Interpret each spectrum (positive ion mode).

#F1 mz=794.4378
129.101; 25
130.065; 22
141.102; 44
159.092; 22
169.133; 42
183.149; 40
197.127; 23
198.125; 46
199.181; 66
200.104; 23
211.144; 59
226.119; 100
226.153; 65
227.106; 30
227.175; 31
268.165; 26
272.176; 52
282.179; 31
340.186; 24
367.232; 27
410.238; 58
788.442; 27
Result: Low-mass fragments fit 159.092 C10H11N2+, 130.065 C9H8N+. No formula scored well. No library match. Eluted at 4.1 min.

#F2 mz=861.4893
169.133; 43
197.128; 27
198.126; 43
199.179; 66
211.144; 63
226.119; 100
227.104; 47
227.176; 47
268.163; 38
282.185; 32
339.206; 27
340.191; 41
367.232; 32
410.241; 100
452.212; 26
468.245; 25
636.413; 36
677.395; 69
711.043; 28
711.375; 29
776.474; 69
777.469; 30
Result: No formula scored well. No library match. Eluted at 4.1 min.

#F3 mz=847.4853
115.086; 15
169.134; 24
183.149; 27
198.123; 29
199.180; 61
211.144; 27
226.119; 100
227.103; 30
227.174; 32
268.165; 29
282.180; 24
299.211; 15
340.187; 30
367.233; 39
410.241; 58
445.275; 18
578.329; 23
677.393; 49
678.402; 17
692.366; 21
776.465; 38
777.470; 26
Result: Low-mass fragments fit 169.134 C9H17N2O+, 115.086 C5H11N2O+. No formula scored well. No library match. Eluted at 4.1 min.

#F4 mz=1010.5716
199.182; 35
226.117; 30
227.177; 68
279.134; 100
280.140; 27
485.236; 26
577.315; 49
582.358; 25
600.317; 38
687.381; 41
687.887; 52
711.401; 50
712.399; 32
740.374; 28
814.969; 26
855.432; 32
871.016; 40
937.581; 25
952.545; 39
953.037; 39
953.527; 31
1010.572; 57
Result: No formula scored well. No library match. Eluted at 4.2 min.

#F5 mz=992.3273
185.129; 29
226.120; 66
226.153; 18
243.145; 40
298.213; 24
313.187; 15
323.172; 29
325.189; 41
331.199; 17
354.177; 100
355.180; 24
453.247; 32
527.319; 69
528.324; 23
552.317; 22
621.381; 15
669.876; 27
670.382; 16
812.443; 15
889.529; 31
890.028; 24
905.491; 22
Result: No formula scored well. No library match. Eluted at 4.4 min.

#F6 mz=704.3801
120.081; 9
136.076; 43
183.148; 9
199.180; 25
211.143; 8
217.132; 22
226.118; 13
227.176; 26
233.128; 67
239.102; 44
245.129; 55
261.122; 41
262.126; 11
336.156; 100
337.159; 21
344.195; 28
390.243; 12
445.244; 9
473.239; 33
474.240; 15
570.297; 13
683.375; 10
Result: Low-mass fragments fit 136.076 C8H10NO+, 120.081 C8H10N+. No formula scored well. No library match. Eluted at 4.4 min.

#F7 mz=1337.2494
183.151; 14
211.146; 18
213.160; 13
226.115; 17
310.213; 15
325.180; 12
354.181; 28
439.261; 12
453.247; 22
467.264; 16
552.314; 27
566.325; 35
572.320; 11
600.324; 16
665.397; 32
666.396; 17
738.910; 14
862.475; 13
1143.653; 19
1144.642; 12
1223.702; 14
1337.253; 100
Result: No formula scored well. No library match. Eluted at 4.5 min.

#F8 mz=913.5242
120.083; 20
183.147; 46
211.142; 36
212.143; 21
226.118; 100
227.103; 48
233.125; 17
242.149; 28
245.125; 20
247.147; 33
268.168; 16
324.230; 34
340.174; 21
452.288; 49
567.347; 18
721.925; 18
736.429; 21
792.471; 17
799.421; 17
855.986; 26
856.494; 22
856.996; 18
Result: No formula scored well. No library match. Eluted at 4.6 min.

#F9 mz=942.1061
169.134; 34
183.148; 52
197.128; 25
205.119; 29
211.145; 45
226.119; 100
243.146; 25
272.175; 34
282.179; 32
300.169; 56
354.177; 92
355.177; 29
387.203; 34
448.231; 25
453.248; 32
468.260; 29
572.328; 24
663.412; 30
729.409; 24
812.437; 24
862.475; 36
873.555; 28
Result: Low-mass fragments fit 169.134 C9H17N2O+. No formula scored well. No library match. Eluted at 4.6 min.

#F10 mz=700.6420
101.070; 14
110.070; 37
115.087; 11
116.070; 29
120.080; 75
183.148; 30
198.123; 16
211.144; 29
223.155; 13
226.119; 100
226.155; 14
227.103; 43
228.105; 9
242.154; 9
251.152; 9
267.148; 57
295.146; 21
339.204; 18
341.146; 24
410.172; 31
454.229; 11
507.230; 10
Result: Low-mass fragments fit 120.080 C8H10N+, 116.070 C5H10NO2+, 115.087 C5H11N2O+. No formula scored well. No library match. Eluted at 4.8 min.

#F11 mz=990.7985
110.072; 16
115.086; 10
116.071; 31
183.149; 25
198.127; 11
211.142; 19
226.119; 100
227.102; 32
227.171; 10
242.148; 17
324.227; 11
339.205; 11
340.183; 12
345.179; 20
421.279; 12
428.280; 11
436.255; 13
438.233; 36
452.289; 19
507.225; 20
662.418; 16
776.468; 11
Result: Low-mass fragments fit 116.071 C5H10NO2+, 115.086 C5H11N2O+. No formula scored well. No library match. Eluted at 4.9 min.

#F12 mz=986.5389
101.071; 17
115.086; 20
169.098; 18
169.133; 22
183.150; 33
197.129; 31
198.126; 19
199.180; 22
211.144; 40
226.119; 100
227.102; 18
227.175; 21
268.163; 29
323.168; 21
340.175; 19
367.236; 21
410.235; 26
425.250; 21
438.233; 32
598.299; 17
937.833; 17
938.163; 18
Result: Low-mass fragments fit 115.086 C5H11N2O+, 101.071 C4H9N2O+. No formula scored well. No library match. Eluted at 4.9 min.

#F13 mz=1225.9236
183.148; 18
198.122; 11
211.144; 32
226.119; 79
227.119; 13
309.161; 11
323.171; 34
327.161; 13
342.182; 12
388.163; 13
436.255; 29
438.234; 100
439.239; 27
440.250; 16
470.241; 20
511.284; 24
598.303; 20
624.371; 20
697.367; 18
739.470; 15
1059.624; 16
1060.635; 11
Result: No formula scored well. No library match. Eluted at 5.0 min.

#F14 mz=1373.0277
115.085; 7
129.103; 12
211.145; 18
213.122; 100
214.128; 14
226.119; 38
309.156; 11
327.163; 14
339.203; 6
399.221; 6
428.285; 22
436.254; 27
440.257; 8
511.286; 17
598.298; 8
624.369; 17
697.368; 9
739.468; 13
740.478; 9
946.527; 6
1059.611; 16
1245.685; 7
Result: Low-mass fragments fit 129.103 C6H13N2O+. No formula scored well. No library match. Eluted at 5.1 min.

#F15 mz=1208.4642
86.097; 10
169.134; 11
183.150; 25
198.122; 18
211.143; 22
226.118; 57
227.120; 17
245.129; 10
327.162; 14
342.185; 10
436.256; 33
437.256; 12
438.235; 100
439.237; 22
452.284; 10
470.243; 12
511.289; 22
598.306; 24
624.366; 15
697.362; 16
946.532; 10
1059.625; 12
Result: Low-mass fragments fit 169.134 C9H17N2O+, 86.097 C5H12N+. No formula scored well. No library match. Eluted at 5.2 min.

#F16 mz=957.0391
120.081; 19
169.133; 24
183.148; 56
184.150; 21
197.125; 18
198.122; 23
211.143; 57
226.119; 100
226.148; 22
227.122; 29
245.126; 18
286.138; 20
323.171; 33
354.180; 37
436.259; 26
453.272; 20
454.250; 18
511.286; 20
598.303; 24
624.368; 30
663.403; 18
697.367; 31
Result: Low-mass fragments fit 120.081 C8H10N+. No formula scored well. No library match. Eluted at 5.3 min.

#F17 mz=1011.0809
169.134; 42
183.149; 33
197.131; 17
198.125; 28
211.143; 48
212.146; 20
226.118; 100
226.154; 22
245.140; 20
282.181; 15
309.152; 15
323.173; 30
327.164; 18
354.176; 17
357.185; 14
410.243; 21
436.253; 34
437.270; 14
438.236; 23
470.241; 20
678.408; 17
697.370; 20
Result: Low-mass fragments fit 169.134 C9H17N2O+. No formula scored well. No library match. Eluted at 5.3 min.

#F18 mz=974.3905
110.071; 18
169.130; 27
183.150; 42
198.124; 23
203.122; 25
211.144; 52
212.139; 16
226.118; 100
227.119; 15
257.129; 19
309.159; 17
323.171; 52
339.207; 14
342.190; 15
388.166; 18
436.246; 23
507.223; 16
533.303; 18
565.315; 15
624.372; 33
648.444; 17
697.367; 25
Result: Low-mass fragments fit 110.071 C5H8N3+. No formula scored well. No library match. Eluted at 5.3 min.

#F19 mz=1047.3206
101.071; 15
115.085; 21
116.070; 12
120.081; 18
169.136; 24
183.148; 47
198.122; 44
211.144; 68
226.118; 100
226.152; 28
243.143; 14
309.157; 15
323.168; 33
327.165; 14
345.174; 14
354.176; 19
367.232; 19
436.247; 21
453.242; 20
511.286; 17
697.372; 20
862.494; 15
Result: Low-mass fragments fit 120.081 C8H10N+, 116.070 C5H10NO2+, 101.071 C4H9N2O+. No formula scored well. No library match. Eluted at 5.4 min.

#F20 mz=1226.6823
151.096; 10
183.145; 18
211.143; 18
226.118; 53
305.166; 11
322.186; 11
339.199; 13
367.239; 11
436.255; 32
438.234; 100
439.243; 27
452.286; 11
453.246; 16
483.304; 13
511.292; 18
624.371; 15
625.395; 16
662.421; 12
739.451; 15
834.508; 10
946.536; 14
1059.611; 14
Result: No formula scored well. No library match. Eluted at 5.4 min.

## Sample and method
Species: Homo sapiens
Instrument: maXis
Study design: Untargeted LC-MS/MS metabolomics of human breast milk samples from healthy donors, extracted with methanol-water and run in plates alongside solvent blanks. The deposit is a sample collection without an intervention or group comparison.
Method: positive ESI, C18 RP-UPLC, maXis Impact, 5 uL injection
Clinical group: healthy
Material: breast milk
Extract: methanol-water (4:1)
